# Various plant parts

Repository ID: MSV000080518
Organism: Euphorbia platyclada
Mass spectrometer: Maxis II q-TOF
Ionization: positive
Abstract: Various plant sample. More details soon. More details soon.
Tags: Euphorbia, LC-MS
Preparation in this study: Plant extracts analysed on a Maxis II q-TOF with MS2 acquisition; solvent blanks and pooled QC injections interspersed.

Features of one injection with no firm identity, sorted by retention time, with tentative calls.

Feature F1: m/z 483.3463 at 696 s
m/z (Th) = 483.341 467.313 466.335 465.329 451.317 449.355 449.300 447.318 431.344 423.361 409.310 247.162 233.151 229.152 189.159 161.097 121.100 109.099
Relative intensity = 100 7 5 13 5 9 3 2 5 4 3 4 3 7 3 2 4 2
Mass differences fit CH4O to 451.317. Best ion formula, uncertain: C29H48NaO4+. Another ion of the same compound would help confirm this. Estimated probability 0.69.

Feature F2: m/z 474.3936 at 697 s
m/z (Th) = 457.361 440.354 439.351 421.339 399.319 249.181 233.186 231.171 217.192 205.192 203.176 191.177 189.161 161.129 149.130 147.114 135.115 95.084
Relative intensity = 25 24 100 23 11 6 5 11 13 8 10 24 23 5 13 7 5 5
Likely formula C30H48O3 ([M+NH4]+, ion C30H52NO3+). A better scan would help confirm this. Estimated probability 0.92.

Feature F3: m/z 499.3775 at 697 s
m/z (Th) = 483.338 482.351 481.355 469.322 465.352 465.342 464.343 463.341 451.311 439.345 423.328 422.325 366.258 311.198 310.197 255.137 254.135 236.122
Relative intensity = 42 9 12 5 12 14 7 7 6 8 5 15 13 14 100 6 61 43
Best ion formula, uncertain: C32H51O4+. A better scan would help confirm this. Much of the strong signal is not assigned to this ion.

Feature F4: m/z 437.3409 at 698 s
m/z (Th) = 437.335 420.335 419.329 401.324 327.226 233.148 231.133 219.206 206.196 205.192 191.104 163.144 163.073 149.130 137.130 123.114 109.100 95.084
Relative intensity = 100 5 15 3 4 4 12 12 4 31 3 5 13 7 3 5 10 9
Mass differences fit H2O to 419.329. Ion formula C30H45O2+; adduct and structure open. A better scan would help confirm this.

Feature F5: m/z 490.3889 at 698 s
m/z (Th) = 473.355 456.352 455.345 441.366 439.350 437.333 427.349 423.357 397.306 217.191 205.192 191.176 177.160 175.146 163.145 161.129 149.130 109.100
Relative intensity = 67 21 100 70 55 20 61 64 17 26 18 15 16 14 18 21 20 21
Ion formula C30H52NO4+; adduct and structure open. A better scan would help confirm this. Much of the strong signal is not assigned to this ion.

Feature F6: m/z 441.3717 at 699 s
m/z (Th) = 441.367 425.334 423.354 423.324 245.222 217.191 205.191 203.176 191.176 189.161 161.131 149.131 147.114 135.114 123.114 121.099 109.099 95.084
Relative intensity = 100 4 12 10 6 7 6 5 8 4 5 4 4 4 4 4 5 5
Ion formula C30H49O2+; adduct and structure open. A better scan would help confirm this.

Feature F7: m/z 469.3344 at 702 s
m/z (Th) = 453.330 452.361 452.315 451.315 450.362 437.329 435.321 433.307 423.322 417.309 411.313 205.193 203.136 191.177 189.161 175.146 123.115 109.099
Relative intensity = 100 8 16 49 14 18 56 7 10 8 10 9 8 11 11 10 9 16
Assigned ions: 451.315 C30H43O3+, 423.322 C29H43O2+, 175.146 C13H19+, 123.115 C9H15+. Ion formula C30H45O4+; adduct and structure open.

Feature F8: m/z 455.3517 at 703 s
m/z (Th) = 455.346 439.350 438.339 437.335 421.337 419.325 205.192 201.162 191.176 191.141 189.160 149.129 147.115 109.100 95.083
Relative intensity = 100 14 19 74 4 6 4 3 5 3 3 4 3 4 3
Ion formula C30H47O3+; adduct and structure open. A better scan would help confirm this.

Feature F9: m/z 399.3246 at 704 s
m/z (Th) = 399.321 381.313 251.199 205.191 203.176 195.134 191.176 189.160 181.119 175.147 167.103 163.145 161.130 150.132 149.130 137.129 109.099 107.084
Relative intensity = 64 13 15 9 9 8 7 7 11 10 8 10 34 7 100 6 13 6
Mass differences fit H2O to 381.313. Best ion formula, uncertain: C27H43O2+. A better scan would help confirm this. Estimated probability 0.85.

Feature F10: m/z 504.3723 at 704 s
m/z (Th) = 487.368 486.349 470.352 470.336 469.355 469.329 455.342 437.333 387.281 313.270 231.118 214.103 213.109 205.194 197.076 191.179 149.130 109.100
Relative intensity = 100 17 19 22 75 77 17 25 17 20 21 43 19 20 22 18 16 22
Best ion formula, uncertain: C30H50NO5+. A better scan would help confirm this. Estimated probability 0.73.

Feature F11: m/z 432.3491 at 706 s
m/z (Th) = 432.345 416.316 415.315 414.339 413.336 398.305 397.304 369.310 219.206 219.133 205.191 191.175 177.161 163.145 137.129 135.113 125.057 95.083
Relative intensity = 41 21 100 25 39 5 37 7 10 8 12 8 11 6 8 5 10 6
Mass differences fit H2O to 414.339. Peaks explained: 415.315 C27H43O3+, 414.339 C27H44NO2+. Best ion formula, uncertain: C27H46NO3+. Estimated probability 0.52.

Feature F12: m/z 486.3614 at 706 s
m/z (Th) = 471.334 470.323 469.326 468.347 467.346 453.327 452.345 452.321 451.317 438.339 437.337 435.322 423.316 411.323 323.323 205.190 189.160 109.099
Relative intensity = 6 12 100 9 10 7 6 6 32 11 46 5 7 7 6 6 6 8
Likely formula C30H44O4 ([M+NH4]+, ion C30H48NO4+). A better scan would help confirm this. Estimated probability 0.87.

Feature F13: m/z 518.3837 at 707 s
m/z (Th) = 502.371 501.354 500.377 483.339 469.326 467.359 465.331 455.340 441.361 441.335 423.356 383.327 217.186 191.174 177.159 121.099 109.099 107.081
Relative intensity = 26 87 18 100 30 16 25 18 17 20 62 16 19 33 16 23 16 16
Mass differences fit NH3 to 501.354. Fragment formulas: 501.354 C31H49O5+, 469.326 C30H45O4+, 465.331 C31H45O3+, 423.356 C30H47O+. Best ion formula, uncertain: C31H52NO5+. Estimated probability 0.73.

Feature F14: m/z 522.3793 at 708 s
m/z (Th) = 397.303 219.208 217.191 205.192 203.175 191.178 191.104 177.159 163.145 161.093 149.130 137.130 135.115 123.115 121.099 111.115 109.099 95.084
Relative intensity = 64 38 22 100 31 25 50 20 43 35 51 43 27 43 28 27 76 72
Best ion formula, uncertain: C30H52NO6+. A better scan would help confirm this. Much of the strong signal is not assigned to this ion.

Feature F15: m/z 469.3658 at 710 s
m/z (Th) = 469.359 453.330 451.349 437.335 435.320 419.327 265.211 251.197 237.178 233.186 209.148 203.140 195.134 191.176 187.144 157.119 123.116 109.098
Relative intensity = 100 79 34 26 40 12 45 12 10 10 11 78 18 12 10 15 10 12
Tentative formulas, best first: C26H49N2O5+ (92% of fragment height). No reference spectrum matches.

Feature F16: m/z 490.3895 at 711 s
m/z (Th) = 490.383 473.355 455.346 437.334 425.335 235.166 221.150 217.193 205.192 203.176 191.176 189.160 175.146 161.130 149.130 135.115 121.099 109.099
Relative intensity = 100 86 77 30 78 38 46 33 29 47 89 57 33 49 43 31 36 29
Ion formula C30H52NO4+; adduct and structure open. A better scan would help confirm this. Much of the strong signal is not assigned to this ion.

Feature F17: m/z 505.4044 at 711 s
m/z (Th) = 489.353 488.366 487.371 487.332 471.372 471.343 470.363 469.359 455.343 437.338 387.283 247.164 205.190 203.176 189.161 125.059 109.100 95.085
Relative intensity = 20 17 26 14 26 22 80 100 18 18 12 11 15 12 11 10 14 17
Mass differences fit H2O + NH3 to 470.363, C5H8 to 437.338. Best ion formula, uncertain: C30H53N2O4+. Another ion of the same compound would help confirm this. Estimated probability 0.51.

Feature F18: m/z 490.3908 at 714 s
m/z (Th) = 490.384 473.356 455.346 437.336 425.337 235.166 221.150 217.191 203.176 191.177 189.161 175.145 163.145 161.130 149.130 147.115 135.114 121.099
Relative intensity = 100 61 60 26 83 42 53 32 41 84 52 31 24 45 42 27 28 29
Ion formula C30H52NO4+; adduct and structure open. A better scan would help confirm this. Much of the strong signal is not assigned to this ion.

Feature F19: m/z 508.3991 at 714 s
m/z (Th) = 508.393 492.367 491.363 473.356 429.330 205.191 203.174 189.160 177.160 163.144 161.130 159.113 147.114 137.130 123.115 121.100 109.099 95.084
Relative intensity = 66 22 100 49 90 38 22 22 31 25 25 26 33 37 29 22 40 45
Best ion formula, uncertain: C30H54NO5+. Another ion of the same compound would help confirm this. Much of the strong signal is not assigned to this ion.

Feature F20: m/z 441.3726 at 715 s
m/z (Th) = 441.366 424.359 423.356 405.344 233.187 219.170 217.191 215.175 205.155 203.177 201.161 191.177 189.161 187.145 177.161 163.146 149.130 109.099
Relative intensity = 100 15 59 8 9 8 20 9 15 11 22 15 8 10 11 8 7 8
Tentative formulas, best first: C25H49N2O4+ (94% of fragment height). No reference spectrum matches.

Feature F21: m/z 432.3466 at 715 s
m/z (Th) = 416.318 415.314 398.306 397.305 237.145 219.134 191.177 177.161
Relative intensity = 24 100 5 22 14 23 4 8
Best ion formula, uncertain: C27H46NO3+. Another ion of the same compound would help confirm this.

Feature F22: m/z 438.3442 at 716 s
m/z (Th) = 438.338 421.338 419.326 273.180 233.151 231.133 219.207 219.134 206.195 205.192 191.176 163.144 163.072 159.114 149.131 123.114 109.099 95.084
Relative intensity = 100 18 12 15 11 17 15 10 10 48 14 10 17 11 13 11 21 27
Formula: undetermined. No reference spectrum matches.

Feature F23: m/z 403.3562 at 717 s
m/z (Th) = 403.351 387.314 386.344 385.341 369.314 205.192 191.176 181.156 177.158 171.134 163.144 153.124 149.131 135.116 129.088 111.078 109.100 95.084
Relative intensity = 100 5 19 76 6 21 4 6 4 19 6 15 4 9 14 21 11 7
Tentative formulas, best first: C27H47O2+ (43% of fragment height). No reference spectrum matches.

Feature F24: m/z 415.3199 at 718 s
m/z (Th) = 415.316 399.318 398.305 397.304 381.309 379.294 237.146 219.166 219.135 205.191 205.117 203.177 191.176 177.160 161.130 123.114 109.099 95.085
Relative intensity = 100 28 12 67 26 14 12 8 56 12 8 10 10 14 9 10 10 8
Best ion formula, uncertain: C27H43O3+. A better scan would help confirm this.

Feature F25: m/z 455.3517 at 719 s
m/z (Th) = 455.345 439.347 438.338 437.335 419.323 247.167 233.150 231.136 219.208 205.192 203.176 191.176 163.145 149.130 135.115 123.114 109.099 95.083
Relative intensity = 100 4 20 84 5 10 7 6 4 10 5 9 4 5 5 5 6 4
Ion formula C30H47O3+; adduct and structure open. A better scan would help confirm this. Estimated probability 0.98.
